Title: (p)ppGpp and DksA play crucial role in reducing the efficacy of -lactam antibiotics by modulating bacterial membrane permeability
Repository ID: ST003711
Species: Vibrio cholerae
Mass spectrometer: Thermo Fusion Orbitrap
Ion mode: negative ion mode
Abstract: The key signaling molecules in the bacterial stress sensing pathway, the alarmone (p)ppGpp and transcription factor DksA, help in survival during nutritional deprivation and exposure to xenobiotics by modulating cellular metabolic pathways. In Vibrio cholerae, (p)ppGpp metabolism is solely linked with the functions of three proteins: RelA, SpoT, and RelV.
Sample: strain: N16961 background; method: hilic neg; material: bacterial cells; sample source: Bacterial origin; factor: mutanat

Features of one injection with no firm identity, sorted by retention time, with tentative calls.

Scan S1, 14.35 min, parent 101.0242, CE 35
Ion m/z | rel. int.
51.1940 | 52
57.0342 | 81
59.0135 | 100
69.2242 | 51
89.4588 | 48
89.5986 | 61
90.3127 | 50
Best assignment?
Ion formula C4H5O3-; adduct and structure open. Much of the strong signal is not assigned to this ion.

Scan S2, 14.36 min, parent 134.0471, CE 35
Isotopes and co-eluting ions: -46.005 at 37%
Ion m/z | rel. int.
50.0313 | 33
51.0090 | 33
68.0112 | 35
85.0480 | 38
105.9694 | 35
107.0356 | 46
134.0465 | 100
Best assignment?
Best ion formula, uncertain: C5H4N5-. Much of the strong signal is not assigned to this ion.

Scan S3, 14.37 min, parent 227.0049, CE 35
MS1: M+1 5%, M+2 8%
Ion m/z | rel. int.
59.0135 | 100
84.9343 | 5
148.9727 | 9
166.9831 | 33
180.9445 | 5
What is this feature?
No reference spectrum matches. No formula scored well. Mass differences fit C2H4O2 to 166.9831.

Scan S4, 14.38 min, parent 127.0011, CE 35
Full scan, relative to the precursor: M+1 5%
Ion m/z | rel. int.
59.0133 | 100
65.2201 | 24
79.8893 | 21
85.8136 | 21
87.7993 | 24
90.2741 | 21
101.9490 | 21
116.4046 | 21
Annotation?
Ion formula C3H4NaO4-; adduct and structure open. This ion alone may not settle the call. Much of the strong signal is not assigned to this ion.

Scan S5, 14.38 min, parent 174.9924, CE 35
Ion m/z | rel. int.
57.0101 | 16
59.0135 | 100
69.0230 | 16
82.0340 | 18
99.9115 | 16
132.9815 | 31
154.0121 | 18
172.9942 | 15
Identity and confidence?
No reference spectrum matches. No formula scored well. Mass differences fit C2H2O to 132.9815.

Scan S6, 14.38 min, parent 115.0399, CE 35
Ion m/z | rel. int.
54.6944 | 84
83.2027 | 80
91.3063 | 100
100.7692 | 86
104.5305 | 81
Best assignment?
Best ion formula, uncertain: C5H7O3-. This scan alone may not settle the call. Much of the strong signal is not assigned to this ion. The spectrum may be mixed.

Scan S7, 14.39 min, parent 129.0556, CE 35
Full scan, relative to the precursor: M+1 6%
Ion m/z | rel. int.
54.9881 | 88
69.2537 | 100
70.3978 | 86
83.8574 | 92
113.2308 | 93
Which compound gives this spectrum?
Ion formula C6H9O3-; adduct and structure open. This scan alone may not settle the call. Much of the strong signal is not assigned to this ion.

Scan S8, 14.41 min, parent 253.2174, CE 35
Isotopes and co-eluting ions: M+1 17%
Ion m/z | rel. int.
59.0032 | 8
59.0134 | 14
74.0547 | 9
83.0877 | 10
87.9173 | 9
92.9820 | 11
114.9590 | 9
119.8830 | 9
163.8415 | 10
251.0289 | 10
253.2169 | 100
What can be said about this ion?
Best ion formula, uncertain: C16H29O2-.

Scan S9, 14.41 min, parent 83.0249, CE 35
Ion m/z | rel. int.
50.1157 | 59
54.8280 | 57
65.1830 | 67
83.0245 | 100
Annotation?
Best ion formula, uncertain: C3H3N2O-. This scan alone may not settle the call. Much of the strong signal is not assigned to this ion.

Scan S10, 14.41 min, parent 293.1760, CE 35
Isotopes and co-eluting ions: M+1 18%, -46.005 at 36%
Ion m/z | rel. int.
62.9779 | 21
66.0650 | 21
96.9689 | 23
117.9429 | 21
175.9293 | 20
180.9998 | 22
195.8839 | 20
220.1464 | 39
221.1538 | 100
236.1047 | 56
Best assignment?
Ion formula C17H25O4-; adduct and structure open. This scan alone may not settle the call. (p = 0.98)

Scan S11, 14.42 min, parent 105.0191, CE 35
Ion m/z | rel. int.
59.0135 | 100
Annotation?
Ion formula C3H5O4-; adduct and structure open. This scan alone may not settle the call. (p = 0.98)

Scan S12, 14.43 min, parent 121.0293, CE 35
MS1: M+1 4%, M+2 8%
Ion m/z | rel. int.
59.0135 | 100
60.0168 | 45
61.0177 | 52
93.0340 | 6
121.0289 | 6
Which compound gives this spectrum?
Ion C7H5O2-, likely [M-H]- of C7H6O2; structure open.

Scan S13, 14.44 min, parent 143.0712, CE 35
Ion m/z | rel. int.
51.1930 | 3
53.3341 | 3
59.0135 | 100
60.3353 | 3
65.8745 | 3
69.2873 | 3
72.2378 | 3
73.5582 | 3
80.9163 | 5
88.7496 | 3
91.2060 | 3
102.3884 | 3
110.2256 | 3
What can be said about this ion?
Ion C7H11O3-, likely [M-H]- of C7H12O3; structure open. (p = 0.70) The spectrum may be mixed.

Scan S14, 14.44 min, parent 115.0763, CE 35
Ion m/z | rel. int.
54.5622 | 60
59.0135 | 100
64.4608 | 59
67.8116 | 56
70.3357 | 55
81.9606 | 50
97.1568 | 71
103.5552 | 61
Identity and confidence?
Best ion formula, uncertain: C6H11O2-. Much of the strong signal is not assigned to this ion. The spectrum may be mixed.

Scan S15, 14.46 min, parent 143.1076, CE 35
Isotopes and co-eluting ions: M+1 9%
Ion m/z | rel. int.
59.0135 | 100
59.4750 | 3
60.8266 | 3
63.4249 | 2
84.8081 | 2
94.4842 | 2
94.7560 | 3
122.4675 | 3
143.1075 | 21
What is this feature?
Ion C8H15O2-, likely [M-H]- of C8H16O2; structure open. This scan alone may not settle the call. (p = 0.74).
Ranked candidates for C8H16O2 [M-H]-: Hexyl acetate, CCCCCCOC(C)=O 22%; none of these 78%

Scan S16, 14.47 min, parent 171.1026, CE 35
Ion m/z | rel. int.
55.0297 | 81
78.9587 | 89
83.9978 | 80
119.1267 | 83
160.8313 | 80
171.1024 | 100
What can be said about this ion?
Best ion formula, uncertain: C9H15O3-. Much of the strong signal is not assigned to this ion.

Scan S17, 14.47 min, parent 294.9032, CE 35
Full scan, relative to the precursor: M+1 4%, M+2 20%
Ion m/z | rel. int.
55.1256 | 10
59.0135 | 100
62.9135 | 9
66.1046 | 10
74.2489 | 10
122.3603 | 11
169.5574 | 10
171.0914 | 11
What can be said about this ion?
Likely salt cluster ion: C4H6O8ClK2-. This scan alone may not settle the call. (p = 0.93)

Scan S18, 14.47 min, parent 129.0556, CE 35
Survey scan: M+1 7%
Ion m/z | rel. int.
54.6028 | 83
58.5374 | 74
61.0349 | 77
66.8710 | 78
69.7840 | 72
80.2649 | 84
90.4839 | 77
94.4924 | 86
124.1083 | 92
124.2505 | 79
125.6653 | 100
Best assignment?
Ion formula C6H9O3-; adduct and structure open. This scan alone may not settle the call. Much of the strong signal is not assigned to this ion.

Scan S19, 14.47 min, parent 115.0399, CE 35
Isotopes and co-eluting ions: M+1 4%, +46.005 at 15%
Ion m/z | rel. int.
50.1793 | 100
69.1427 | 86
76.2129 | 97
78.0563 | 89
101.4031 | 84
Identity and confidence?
Ion formula C5H7O3-; adduct and structure open. This scan alone may not settle the call. Much of the strong signal is not assigned to this ion.

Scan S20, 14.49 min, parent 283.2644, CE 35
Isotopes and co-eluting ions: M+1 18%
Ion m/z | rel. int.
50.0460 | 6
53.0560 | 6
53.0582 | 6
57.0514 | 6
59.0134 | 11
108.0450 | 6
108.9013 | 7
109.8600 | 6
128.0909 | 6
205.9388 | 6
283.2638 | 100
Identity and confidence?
Ion formula C18H35O2-; adduct and structure open.

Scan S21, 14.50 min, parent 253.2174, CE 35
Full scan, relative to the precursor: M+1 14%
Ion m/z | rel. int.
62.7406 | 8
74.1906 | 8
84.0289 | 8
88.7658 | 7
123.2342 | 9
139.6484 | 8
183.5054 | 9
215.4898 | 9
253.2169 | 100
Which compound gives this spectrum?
Best ion formula, uncertain: C16H29O2-. This scan alone may not settle the call.

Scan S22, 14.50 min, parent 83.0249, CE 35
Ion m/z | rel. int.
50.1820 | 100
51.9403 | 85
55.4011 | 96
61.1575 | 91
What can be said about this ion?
Best ion formula, uncertain: C3H3N2O-. This scan alone may not settle the call. Much of the strong signal is not assigned to this ion.
